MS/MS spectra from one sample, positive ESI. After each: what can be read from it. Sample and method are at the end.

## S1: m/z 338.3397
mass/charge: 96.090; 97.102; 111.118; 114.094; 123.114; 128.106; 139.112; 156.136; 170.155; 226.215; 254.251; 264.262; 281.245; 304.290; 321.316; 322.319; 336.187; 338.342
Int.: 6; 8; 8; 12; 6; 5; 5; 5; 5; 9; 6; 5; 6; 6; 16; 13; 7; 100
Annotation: Composition C22H44NO+; not identified further. A better scan would help confirm this. It comes off at 426 s.

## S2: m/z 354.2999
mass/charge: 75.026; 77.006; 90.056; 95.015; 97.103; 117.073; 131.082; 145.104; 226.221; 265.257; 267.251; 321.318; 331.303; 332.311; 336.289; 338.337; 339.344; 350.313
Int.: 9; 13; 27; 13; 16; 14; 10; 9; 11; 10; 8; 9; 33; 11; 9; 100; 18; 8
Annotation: Ion formula probably C21H40NO3+. Some main peaks are unassigned, so the spectrum may be mixed. It comes off at 426 s.

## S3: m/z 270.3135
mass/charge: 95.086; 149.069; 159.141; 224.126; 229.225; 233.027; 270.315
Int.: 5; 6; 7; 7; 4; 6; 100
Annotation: Ion formula probably C18H40N+. A better scan would help confirm this. It comes off at 428 s.

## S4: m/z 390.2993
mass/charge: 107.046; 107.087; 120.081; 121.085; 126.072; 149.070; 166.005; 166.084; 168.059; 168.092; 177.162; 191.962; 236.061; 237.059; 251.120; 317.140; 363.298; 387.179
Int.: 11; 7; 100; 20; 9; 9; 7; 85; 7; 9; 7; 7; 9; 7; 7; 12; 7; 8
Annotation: Likely Phe-C15:0, CCCCCCCCCCCCCCC(=O)NC(Cc1ccccc1)C(=O)O or a close isomer (C24H39NO3, [M+H]+). It comes off at 428 s.

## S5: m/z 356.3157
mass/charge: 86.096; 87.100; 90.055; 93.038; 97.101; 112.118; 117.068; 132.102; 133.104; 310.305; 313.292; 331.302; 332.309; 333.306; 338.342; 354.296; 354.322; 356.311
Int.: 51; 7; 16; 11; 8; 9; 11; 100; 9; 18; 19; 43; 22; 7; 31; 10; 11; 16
ion: C5H12N+; -; C3H8NO2+; -; C7H13+; -; -; C6H14NO2+; -; -; -; -; -; -; -; -; -; C21H42NO3+ (precursor)
Annotation: Likely formula C21H41NO3 ([M+H]+, ion C21H42NO3+). It comes off at 428 s.

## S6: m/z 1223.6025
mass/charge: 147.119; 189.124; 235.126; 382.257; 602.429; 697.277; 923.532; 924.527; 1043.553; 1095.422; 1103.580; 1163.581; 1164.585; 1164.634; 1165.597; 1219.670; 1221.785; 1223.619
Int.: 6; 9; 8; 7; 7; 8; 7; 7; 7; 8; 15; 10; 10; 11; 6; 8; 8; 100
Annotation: Ion formula probably C58H95O27+. It comes off at 430 s.

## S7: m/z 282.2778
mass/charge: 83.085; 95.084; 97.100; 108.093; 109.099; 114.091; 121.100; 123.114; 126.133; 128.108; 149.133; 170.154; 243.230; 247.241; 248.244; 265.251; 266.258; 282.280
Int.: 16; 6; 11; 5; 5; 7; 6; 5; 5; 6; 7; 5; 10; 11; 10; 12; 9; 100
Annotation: Probably FA 18:1 amide, C18H35NO, as [M+H]+. It comes off at 431 s.

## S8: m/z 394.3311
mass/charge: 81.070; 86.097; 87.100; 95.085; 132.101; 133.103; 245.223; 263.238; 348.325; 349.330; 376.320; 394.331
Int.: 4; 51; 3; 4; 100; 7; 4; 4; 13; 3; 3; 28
ion: -; C5H12N+; -; -; C6H14NO2+; -; -; -; C23H42NO+; -; -; C24H44NO3+ (precursor)
Annotation: Tentatively the lipid FA 18:2 amide of leucine (C24H43NO3, [M+H]+). It comes off at 436 s.

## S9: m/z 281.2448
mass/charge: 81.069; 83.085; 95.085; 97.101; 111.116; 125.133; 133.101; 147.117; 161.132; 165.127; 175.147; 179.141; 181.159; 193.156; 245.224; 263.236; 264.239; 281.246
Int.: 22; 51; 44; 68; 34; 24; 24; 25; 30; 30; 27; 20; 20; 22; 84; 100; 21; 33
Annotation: Precursor loses 2 H2O to 245.224. Fragments with one fitting formula: 95.085 C7H11+, 83.085 C6H11+, 81.069 C6H9+. It comes off at 437 s.

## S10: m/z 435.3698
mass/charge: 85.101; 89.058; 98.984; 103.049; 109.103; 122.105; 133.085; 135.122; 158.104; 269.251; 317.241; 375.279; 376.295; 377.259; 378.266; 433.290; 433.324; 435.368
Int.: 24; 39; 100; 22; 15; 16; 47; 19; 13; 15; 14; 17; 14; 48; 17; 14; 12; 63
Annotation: Composition C24H51O6+; not identified further. A better scan would help confirm this. It comes off at 438 s.

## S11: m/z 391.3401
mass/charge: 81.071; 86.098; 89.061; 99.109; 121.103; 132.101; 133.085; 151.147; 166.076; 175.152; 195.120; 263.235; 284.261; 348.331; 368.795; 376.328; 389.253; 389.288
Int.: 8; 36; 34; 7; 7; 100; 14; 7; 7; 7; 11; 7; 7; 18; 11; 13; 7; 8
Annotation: Fragments with one fitting formula: 151.147 C11H19+. It comes off at 438 s.

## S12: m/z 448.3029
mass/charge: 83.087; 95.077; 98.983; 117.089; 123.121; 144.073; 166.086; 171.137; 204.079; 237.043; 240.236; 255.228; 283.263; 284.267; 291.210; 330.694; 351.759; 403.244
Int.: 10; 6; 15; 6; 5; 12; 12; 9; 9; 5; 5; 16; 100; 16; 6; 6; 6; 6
ion: -; -; -; -; -; -; C9H12NO2+; C10H19O2+; -; -; -; -; C18H35O2+; -; -; -; -; -
Annotation: Composition C26H42NO5+; not identified further. A better scan would help confirm this. It comes off at 442 s.

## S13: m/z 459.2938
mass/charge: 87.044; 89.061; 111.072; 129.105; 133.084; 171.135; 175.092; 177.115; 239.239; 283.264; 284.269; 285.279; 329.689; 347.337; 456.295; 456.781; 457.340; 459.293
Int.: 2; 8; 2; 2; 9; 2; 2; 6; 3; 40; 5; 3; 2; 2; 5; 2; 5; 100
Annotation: Ion formula probably C24H43O8+. A better scan would help confirm this. It comes off at 443 s.

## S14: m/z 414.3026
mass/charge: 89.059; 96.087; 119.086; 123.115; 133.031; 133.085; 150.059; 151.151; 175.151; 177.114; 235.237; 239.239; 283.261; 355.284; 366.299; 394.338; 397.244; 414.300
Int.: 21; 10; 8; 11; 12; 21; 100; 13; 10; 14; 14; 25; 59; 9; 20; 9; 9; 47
ion: -; -; C9H11+; -; C5H9O2S+; -; C5H12NO2S+; -; C10H23S+; -; -; -; C18H35O2+; -; C22H40NO3+; -; -; C23H44NO3S+ (precursor)
Annotation: Probably FA 18:1 amide of methionine, C23H43NO3S, as [M+H]+. It comes off at 443 s.

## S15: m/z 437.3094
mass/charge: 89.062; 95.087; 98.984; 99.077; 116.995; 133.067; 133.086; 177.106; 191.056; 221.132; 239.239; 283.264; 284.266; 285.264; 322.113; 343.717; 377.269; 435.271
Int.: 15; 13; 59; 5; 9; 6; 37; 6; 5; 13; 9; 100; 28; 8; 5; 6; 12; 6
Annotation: Ion formula probably C22H45O8+. A better scan would help confirm this. It comes off at 443 s.

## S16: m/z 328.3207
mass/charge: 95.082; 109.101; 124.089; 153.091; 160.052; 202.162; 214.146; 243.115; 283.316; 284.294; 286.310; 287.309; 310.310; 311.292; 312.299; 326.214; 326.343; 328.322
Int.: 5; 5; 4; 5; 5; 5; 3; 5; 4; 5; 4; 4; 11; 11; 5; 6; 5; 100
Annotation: Tentatively NAE 18:0, CCCCCCCCCCCCCCCCCC(=O)NCCO or a related isomer (C20H41NO2, [M+H]+). It comes off at 443 s.

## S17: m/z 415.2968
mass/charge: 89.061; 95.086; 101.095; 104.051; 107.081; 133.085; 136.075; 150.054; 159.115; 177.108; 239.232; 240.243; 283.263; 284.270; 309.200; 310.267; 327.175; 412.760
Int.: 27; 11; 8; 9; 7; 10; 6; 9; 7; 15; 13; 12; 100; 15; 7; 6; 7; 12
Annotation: Fragments with one fitting formula: 107.081 C3H11N2O2+. It comes off at 444 s.

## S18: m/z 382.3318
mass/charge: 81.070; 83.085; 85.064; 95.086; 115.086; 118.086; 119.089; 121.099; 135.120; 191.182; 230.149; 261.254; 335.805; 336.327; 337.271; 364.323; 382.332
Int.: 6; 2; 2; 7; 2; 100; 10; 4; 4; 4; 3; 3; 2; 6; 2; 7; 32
ion: C6H9+; -; -; C7H11+; -; C5H12NO2+; -; -; -; -; -; -; -; -; -; -; C23H44NO3+ (precursor)
Annotation: Tentatively the lipid FA 18:1 amide of valine (C23H43NO3, [M+H]+). A better scan would help confirm this. It comes off at 446 s.

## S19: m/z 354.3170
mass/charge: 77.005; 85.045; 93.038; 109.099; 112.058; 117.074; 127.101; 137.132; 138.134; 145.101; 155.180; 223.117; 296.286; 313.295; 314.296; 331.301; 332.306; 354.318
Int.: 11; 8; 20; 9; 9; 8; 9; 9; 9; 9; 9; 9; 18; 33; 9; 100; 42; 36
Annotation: Fragments with one fitting formula: 145.101 C11H13+, 137.132 C10H17+. It comes off at 447 s.

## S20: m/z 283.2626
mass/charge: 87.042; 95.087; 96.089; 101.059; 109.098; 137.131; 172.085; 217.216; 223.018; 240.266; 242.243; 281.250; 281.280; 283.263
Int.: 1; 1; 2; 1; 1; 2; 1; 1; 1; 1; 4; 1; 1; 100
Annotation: Likely formula C18H34O2 ([M+H]+, ion C18H35O2+). It comes off at 450 s.

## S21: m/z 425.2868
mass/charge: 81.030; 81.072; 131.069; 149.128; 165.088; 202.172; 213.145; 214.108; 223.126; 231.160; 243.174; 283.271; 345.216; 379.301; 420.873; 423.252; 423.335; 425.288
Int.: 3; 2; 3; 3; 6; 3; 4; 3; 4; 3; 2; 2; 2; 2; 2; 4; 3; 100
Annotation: Ion formula probably C22H42NaO6+. A better scan would help confirm this. It comes off at 450 s.

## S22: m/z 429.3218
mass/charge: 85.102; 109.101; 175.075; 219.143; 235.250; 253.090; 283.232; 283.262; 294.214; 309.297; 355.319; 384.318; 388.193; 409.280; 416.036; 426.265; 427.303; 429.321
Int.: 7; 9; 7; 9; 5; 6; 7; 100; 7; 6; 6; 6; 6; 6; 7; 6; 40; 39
ion: C6H13+; C8H13+; C11H11O2+; -; -; -; -; C18H35O2+; -; -; C22H43O3+; -; -; -; -; -; -; C24H45O6+ (precursor)
Annotation: Ion formula probably C24H45O6+. It comes off at 451 s.

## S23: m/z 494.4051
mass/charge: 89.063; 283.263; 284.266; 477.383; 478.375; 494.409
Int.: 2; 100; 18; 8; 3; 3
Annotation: Composition C26H56NO7+; not identified further. Some main peaks are unassigned, so the spectrum may be mixed. It comes off at 452 s.

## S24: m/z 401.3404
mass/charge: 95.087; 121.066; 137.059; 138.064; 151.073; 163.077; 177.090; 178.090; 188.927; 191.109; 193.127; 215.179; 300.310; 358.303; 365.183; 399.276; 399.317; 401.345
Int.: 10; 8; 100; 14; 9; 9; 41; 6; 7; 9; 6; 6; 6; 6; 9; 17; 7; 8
ion: -; -; C8H9O2+; -; -; -; C11H13O2+; -; -; -; -; C16H23+; -; -; -; -; -; -
Annotation: Likely formula C27H44O2 ([M+H]+, ion C27H45O2+). A better scan would help confirm this. It comes off at 453 s.
Candidates for C27H44O2 [M+H]+, with the chance of each: CC(=CCCC(C)CCCC1(C)CCc2cc(O)cc(C)c2O1)CCCC(C)C: 0.19 | CC(=CCCC1(C)CCc2cc(O)cc(C)c2O1)CCCC(C)CCCC(C)C: 0.13 | CC(C)=CCCC(C)CCCC(C)CCCC1(C)CCc2cc(O)cc(C)c2O1: 0.09 | Cc1cc(O)cc2c1OC(C)(C=CCC(C)CCCC(C)CCCC(C)C)CC2: 0.06 | something else: 0.53

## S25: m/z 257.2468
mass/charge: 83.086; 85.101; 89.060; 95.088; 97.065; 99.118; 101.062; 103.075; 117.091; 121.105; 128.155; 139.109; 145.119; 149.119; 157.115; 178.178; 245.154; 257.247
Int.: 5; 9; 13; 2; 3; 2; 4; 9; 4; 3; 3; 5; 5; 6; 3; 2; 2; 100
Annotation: Composition C16H33O2+; not identified further. It comes off at 455 s.

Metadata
Species: Homo sapiens
Instrument: maXis impact HD
Extract: 90% ethanol-water
Material: stool (fecal swab)
Method: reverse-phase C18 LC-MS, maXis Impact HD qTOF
Project: American Gut Phase 1 - Metabolomics
